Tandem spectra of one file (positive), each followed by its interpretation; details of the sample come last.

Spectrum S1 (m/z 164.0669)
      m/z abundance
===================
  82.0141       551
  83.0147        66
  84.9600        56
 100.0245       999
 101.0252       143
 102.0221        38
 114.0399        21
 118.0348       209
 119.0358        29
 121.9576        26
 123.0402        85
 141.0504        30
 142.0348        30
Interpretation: Reads as magnesium adduct ion (MgC6H10N3O+). It comes off at 2.8 min.

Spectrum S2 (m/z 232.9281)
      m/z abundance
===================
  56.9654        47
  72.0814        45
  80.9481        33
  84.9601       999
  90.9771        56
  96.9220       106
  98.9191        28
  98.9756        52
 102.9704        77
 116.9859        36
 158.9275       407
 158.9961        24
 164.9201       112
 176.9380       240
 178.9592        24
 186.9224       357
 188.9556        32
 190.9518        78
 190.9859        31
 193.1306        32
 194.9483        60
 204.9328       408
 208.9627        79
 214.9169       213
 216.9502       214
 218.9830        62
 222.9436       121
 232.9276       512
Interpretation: Likely inorganic or metal-containing ion. It comes off at 2.8 min.

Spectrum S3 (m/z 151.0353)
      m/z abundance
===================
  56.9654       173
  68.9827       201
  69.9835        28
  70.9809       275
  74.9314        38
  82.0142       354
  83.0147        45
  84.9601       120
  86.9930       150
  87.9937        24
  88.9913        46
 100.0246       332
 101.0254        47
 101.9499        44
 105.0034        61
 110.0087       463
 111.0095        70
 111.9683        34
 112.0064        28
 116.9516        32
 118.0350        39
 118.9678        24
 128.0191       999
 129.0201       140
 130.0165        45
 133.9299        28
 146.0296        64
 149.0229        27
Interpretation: Reads as magnesium adduct ion (MgC5H7N2O2+). It comes off at 2.8 min.

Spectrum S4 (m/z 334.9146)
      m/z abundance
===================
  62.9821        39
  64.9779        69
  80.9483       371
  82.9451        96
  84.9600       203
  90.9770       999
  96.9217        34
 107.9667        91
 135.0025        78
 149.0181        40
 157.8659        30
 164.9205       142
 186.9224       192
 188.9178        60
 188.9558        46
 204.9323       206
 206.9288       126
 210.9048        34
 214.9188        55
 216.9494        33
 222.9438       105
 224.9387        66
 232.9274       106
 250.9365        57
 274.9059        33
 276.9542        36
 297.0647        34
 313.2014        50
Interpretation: Likely inorganic or metal-containing ion. It comes off at 2.8 min.

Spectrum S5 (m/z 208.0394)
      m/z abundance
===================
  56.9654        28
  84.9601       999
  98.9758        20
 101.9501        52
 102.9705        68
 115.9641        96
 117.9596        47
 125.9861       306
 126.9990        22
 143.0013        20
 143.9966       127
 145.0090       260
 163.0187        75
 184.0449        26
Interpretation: Reads as calcium adduct ion (CaC7H10N3O2+). It comes off at 2.8 min.

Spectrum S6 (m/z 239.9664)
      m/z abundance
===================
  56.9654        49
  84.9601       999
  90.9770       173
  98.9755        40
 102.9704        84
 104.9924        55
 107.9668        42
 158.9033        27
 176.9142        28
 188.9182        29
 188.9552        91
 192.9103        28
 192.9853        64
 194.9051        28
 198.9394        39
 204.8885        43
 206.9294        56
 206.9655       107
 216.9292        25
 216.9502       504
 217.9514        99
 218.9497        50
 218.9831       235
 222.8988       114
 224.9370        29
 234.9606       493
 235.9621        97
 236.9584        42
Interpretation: Likely inorganic or metal-containing ion. It comes off at 2.9 min.

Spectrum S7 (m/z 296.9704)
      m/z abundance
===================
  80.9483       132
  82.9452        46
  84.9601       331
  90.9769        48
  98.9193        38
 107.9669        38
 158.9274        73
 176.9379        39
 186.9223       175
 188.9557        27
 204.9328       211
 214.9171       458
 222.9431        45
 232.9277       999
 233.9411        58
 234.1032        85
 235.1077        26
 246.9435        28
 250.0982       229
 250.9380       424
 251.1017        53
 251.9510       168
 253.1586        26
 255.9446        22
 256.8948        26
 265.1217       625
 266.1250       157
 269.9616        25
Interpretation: Likely inorganic or metal-containing ion. It comes off at 2.9 min.

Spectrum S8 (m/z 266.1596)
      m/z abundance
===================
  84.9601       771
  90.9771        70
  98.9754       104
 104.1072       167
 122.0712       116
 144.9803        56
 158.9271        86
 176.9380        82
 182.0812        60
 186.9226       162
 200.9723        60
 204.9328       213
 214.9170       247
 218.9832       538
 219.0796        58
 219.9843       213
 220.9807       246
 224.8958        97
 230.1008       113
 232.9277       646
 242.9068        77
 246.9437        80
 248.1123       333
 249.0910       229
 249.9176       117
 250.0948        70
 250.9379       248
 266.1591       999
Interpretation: Best ion formula, uncertain: C11H24NO6+. The call may need more than this one scan. Some main peaks are unassigned, so the spectrum may be mixed. It comes off at 2.9 min.

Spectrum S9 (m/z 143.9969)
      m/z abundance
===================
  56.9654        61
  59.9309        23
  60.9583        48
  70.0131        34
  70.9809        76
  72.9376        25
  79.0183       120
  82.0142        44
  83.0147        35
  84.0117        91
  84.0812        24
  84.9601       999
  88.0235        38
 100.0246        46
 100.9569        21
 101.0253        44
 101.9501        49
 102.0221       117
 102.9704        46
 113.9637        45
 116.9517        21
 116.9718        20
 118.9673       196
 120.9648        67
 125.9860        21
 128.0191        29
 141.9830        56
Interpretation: Likely inorganic or metal-containing ion. It comes off at 2.8 min.

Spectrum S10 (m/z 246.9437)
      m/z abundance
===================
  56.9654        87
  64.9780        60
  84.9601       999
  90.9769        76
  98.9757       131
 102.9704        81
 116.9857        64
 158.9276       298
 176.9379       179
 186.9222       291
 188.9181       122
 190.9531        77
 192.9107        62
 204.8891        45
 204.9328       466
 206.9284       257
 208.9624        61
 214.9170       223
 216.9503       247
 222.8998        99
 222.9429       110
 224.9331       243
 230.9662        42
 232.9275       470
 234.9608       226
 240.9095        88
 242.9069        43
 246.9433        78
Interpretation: Likely inorganic or metal-containing ion. It comes off at 2.9 min.

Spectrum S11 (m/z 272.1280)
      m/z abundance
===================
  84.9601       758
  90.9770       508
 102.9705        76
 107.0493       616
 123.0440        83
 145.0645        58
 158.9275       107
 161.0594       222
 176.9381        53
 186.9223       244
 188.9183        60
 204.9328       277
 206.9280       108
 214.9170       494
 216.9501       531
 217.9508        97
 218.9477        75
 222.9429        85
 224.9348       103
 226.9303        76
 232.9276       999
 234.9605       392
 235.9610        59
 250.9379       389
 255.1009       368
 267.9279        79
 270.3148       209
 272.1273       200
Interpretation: Composition C16H18NO3+; not identified further. Some main peaks are unassigned, so the spectrum may be mixed. It comes off at 2.9 min.

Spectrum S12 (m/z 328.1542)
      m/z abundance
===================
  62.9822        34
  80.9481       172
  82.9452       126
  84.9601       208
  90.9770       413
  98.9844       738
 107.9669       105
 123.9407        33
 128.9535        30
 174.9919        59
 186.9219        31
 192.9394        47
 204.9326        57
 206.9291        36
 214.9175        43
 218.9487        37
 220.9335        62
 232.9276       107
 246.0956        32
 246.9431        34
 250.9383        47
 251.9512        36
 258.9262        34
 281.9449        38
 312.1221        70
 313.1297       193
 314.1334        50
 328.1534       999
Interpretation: Best ion formula, uncertain: C19H22NO4+. Some main peaks are unassigned, so the spectrum may be mixed. It comes off at 2.8 min.

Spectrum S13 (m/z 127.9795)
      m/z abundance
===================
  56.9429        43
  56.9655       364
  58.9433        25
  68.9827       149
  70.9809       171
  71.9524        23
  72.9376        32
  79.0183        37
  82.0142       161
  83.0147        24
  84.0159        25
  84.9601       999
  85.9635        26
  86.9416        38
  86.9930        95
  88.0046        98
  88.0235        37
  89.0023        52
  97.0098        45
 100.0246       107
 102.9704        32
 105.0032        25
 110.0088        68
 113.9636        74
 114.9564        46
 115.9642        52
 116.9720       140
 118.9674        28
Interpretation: Likely inorganic or metal-containing ion. It comes off at 2.8 min.

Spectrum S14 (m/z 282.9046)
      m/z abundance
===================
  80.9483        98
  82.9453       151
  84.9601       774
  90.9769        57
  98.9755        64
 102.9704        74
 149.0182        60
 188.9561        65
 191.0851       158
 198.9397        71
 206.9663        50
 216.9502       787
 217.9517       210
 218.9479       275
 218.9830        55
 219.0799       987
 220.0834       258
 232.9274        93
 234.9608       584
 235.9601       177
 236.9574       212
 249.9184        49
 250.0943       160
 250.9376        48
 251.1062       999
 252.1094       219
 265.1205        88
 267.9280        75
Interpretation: Likely inorganic or metal-containing ion. It comes off at 2.9 min.

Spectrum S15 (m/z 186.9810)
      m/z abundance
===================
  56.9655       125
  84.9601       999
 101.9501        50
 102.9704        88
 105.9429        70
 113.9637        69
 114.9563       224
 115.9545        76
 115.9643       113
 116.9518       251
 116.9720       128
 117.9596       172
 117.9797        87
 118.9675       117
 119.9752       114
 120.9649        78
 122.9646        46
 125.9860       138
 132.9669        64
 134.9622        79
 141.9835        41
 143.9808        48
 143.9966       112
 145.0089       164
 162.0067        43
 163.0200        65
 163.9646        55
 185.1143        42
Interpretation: Likely inorganic or metal-containing ion. It comes off at 2.9 min.

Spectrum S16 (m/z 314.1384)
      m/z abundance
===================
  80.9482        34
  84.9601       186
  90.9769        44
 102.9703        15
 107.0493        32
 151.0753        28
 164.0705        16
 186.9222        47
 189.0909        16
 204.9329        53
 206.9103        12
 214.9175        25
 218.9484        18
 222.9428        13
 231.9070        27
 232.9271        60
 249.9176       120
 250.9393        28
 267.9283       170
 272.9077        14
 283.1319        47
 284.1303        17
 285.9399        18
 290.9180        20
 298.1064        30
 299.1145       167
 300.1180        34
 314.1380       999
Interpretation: Composition C18H20NO4+; not identified further. This scan alone may not settle the call. It comes off at 2.9 min.

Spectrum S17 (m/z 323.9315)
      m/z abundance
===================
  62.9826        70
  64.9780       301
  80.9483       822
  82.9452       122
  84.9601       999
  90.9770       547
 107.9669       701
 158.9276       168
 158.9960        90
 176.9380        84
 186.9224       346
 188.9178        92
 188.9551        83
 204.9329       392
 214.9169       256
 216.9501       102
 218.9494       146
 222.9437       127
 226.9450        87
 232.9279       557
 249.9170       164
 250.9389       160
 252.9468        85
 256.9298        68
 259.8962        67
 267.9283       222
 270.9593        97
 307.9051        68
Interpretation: Likely inorganic or metal-containing ion. It comes off at 2.9 min.

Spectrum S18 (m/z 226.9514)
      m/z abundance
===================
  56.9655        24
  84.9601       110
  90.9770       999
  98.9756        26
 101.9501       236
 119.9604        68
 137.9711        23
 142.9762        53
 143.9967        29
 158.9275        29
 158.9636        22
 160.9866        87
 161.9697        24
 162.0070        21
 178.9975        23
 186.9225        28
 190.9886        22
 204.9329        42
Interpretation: Likely inorganic or metal-containing ion. It comes off at 2.9 min.

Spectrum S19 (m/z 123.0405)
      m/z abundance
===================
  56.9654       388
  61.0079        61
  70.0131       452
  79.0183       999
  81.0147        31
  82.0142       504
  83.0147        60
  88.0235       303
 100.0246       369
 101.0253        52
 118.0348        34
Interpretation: Reads as magnesium adduct ion (MgC4H7N2O+). It comes off at 2.9 min.

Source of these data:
Source: Nelumbo nucifera
MS platform: Q Exactive
Study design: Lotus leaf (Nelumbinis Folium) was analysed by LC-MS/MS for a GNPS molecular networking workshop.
Method: Q Exactive
Material: leaf
Dataset: Workshop molecular network
Accession: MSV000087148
